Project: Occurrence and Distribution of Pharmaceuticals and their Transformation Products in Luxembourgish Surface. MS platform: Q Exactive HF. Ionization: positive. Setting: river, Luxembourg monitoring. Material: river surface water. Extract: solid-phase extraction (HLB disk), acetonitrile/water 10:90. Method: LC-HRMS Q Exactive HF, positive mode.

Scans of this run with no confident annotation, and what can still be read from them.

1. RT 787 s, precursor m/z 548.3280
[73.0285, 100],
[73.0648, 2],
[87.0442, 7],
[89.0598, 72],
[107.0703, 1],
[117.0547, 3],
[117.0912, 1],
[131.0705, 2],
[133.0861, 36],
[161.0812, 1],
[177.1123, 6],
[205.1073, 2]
C23H50NO13+; most likely C23H46O13 as [M+NH4]+. No structure assigned. Likely class: Carboxylic acids and derivatives. Estimated probability 0.88.
Chance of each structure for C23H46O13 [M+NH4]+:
  0.20 O=COCCOCCOCCOCCOCCOCCOCCOCCOCCOCCOCCO (in silico)
  0.80 not listed
Peaks:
  73.0285 C3H5O2+
  87.0442 C4H7O2+
  89.0598 C4H9O2+
  133.0861 C6H13O3+
  177.1123 C8H17O4+

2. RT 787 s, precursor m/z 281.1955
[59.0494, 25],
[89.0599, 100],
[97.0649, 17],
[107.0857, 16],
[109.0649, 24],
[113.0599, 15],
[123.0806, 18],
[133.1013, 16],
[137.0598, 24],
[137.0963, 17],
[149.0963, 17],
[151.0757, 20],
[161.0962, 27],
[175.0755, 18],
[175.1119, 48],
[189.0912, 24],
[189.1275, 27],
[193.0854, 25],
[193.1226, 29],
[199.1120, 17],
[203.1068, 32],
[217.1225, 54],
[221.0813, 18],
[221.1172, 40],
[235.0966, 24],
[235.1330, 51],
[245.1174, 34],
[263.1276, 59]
Ion formula C13H29O6+; adduct and structure open. A better scan would help confirm this.

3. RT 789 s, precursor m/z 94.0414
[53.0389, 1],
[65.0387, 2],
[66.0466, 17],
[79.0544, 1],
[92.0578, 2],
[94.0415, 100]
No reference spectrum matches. Formula: undetermined. Mass differences fit CO to 66.0466. By mass alone: 65.0387 C5H5+, 53.0389 C4H5+.

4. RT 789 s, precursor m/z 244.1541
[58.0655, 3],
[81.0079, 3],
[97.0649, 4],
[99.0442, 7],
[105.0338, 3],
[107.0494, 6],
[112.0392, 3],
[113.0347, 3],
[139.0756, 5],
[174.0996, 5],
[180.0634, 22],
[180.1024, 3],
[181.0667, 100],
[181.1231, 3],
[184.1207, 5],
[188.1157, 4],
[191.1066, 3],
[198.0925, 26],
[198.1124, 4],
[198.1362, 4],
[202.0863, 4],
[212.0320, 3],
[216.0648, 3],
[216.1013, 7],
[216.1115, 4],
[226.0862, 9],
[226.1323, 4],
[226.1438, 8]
Ion formula C12H22NO4+; adduct and structure open. A better scan would help confirm this.

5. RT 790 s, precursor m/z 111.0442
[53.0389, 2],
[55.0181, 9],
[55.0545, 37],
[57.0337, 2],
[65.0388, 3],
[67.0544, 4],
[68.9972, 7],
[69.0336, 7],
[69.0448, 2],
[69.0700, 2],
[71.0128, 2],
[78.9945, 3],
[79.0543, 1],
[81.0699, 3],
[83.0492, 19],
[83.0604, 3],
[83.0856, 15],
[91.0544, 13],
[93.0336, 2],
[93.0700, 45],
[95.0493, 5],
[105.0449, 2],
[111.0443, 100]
C6H7O2+; most likely C6H6O2 as [M+H]+. No structure assigned. Estimated probability 0.80.
Chance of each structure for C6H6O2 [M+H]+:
  0.06 Resorcinol, Oc1cccc(O)c1
  0.06 Hydroquinone, Oc1ccc(O)cc1
  0.88 not listed
Peaks:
  53.0389 C4H5+ (loss of C2H2O2)
  55.0181 C3H3O+ (loss of C3H4O)
  55.0545 C4H7+ (loss of C2O2)
  65.0388 C5H5+ (loss of CH2O2)
  67.0544 C5H7+ (loss of CO2)
  68.9972 C3HO2+ (loss of C3H6)
  69.0336 C4H5O+ (loss of C2H2O)
  83.0492 C5H7O+ (loss of CO)
  93.0336 C6H5O+ (loss of H2O)
  111.0443 C6H7O2+ precursor

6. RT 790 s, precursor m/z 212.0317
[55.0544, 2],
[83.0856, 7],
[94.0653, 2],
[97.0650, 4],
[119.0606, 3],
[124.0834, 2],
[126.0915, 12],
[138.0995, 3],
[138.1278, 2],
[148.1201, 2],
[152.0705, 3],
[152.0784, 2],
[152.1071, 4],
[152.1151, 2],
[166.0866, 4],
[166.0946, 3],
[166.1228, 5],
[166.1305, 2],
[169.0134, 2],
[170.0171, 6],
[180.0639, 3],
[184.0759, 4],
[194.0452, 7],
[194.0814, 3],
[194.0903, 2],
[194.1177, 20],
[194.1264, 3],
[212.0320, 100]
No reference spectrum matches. Formula: undetermined. By mass alone: 55.0544 C4H7+.

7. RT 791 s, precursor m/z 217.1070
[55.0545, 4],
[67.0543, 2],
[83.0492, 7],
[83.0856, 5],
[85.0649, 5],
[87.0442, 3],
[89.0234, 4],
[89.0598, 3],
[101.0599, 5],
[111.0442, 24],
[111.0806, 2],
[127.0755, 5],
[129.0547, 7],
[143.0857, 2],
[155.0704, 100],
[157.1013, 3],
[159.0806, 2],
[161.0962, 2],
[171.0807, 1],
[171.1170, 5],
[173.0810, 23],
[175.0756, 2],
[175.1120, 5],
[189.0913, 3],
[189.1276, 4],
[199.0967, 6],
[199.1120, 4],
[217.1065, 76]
Tentatively Lactone G (AA-DEG), O=C1CCCCC(=O)OCCOCCO1 or a related isomer (C10H16O5, [M+H]+). Estimated probability 0.60.
Chance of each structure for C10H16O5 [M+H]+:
  0.46 Lactone G (AA-DEG), O=C1CCCCC(=O)OCCOCCO1
  0.54 not listed
Peaks:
  55.0545 C4H7+ (loss of C6H10O5)
  83.0492 C5H7O+ (loss of C5H10O4)
  83.0856 C6H11+ (loss of C4H6O5)
  85.0649 C5H9O+ (loss of C5H8O4)
  101.0599 C5H9O2+ (loss of C5H8O3)
  111.0442 C6H7O2+ (loss of C4H10O3)
  127.0755 C7H11O2+ (loss of C3H6O3)
  129.0547 C6H9O3+ (loss of C4H8O2)
  155.0704 C8H11O3+ (loss of C2H6O2)
  173.0810 C8H13O4+ (loss of C2H4O)
  199.0967 C10H15O4+ (loss of H2O)
  217.1065 C10H17O5+ precursor

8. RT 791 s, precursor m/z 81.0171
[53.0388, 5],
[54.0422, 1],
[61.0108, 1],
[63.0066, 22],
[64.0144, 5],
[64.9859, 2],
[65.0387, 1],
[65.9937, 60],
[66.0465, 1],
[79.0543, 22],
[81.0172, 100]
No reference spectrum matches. Formula: undetermined. Mass differences fit H2O to 63.0066.

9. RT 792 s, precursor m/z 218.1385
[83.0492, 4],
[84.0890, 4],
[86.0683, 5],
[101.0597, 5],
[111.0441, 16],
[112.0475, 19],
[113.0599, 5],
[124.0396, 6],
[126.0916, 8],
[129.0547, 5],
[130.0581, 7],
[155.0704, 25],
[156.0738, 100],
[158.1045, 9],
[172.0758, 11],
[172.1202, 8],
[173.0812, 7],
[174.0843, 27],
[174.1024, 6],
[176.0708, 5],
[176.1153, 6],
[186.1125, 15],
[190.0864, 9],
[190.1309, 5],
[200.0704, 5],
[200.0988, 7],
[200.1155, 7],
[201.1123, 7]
Ion formula probably C10H20NO4+. This ion alone may not settle the call.

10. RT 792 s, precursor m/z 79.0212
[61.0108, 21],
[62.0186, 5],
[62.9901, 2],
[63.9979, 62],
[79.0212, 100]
Best structure, with high confidence: Dimethyl sulfoxide, C[S+](C)[O-] (C2H6OS, [M+H]+). Estimated probability 0.90.
Chance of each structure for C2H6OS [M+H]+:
  0.90 Dimethyl sulfoxide, C[S+](C)[O-]
  0.10 not listed
Peaks:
  61.0108 C2H5S+ (loss of H2O)
  79.0212 C2H7OS+ precursor

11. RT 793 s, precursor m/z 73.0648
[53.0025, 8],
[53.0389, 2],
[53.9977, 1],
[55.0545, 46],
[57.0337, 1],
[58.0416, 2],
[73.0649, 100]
C4H9O+; most likely C4H8O as [M+H]+. No structure assigned. Likely class: Organooxygen compounds. Estimated probability 0.94.
Chance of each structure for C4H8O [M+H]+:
  0.47 Butanone, CCC(C)=O
  0.11 2-methylpropanal, CC(C)C=O
  0.42 not listed
Peaks:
  55.0545 C4H7+ (loss of H2O)
  73.0649 C4H9O+ precursor

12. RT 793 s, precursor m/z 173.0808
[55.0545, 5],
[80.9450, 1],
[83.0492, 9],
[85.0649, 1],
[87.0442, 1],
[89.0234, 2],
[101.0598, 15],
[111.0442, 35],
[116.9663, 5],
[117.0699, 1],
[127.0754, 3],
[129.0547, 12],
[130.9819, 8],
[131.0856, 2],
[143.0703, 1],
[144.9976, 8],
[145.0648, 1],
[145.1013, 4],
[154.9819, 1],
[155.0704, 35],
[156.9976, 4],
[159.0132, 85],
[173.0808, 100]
Ion formula C8H13O4+; adduct and structure open. Possibly formed in the source. Estimated probability 0.96.
Peaks:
  55.0545 C4H7+ (loss of C4H6O4)
  83.0492 C5H7O+ (loss of C3H6O3)
  101.0598 C5H9O2+ (loss of C3H4O2)
  111.0442 C6H7O2+ (loss of C2H6O2)
  129.0547 C6H9O3+ (loss of C2H4O)
  155.0704 C8H11O3+ (loss of H2O)
  173.0808 C8H13O4+ precursor

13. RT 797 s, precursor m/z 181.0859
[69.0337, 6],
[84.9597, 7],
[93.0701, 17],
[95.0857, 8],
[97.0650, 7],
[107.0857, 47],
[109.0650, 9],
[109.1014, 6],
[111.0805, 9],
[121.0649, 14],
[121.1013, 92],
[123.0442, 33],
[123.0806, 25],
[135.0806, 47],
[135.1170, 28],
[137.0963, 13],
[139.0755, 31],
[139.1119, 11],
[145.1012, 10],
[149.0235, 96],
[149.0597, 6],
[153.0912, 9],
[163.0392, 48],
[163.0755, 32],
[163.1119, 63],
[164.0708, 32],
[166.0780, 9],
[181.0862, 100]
Ion formula C10H13O3+; adduct and structure open. Estimated probability 1.00.
Peaks:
  69.0337 C4H5O+ (loss of C6H8O2)
  93.0701 C7H9+ (loss of C3H4O3)
  95.0857 C7H11+ (loss of C3H2O3)
  97.0650 C6H9O+ (loss of C4H4O2)
  107.0857 C8H11+ (loss of C2H2O3)
  109.0650 C7H9O+ (loss of C3H4O2)
  109.1014 C8H13+ (loss of C2O3)
  111.0805 C7H11O+ (loss of C3H2O2)
  121.0649 C8H9O+ (loss of C2H4O2)
  123.0442 C7H7O2+ (loss of C3H6O)
  123.0806 C8H11O+ (loss of C2H2O2)
  135.0806 C9H11O+ (loss of CH2O2)
  137.0963 C9H13O+ (loss of CO2)
  139.0755 C8H11O2+ (loss of C2H2O)
  149.0597 C9H9O2+ (loss of CH4O)
  153.0912 C9H13O2+ (loss of CO)
  163.0755 C10H11O2+ (loss of H2O)
  181.0862 C10H13O3+ precursor

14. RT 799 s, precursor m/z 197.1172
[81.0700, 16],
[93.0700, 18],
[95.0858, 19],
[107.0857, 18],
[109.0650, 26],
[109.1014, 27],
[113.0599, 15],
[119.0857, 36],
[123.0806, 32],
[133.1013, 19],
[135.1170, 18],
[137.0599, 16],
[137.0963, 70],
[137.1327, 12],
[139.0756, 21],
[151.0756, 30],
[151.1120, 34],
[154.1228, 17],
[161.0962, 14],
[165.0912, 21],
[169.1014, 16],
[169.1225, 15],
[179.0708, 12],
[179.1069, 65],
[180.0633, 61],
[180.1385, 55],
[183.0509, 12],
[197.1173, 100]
C11H17O3+; most likely C11H16O3 as [M+H]+. No structure assigned. Estimated probability 0.73.
Peaks:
  81.0700 C6H9+ (loss of C5H8O3)
  93.0700 C7H9+ (loss of C4H8O3)
  95.0858 C7H11+ (loss of C4H6O3)
  107.0857 C8H11+ (loss of C3H6O3)
  109.0650 C7H9O+ (loss of C4H8O2)
  109.1014 C8H13+ (loss of C3H4O3)
  113.0599 C6H9O2+ (loss of C5H8O)
  119.0857 C9H11+ (loss of C2H6O3)
  123.0806 C8H11O+ (loss of C3H6O2)
  133.1013 C10H13+ (loss of CH2O2 + H2O)
  135.1170 C10H15+ (loss of CH2O3)
  137.0599 C8H9O2+ (loss of C3H8O)
  137.0963 C9H13O+ (loss of C2H4O2)
  139.0756 C8H11O2+ (loss of C3H6O)
  151.0756 C9H11O2+ (loss of C2H6O)
  151.1120 C10H15O+ (loss of CH2O2)
  161.0962 C11H13O+ (loss of 2 H2O)
  165.0912 C10H13O2+ (loss of CH4O)
  169.1225 C10H17O2+ (loss of CO)
  179.1069 C11H15O2+ (loss of H2O)
  197.1173 C11H17O3+ precursor

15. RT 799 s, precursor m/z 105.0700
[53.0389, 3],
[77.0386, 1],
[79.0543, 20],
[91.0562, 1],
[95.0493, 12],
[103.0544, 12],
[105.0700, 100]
Ion formula C8H9+; adduct and structure open.

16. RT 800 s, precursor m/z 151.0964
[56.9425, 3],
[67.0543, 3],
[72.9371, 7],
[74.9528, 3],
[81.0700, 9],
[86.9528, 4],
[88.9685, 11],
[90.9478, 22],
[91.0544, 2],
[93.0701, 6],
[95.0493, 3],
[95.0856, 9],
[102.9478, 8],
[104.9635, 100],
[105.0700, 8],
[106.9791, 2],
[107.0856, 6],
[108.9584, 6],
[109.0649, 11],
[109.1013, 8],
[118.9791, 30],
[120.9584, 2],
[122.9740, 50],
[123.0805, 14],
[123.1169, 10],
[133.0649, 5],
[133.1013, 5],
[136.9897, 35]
C6H15O4+; most likely C6H14O4 as [M+H]+. No structure assigned. Some main peaks are unassigned, so the spectrum may be mixed.

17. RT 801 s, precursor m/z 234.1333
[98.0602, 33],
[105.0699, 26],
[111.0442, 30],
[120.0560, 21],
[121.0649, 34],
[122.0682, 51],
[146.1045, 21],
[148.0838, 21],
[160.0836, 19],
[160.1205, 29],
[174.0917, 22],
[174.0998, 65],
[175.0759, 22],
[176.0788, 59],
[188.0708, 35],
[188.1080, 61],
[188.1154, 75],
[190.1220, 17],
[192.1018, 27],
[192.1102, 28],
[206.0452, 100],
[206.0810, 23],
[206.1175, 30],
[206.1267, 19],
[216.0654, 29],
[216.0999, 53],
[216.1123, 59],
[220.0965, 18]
Ion formula probably C10H20NO5+. A better scan would help confirm this.

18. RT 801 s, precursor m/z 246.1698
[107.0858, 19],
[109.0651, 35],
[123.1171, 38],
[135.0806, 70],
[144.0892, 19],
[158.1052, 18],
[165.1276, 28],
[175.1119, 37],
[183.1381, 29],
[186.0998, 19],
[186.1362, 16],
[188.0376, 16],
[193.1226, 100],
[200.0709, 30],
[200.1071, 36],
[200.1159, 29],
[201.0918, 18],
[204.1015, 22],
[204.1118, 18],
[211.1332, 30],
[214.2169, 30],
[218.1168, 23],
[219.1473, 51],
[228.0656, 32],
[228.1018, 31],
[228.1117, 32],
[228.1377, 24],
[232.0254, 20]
Ion formula C12H24NO4+; adduct and structure open.

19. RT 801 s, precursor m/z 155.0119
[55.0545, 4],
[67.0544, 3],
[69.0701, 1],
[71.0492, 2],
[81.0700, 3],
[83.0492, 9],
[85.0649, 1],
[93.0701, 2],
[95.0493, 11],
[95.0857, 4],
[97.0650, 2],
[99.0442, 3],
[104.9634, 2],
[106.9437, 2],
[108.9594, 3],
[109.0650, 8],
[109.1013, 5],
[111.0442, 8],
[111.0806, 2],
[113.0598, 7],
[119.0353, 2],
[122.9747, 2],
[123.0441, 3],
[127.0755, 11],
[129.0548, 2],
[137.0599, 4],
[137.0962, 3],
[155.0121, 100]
Ion formula probably C5H4ClN4+.
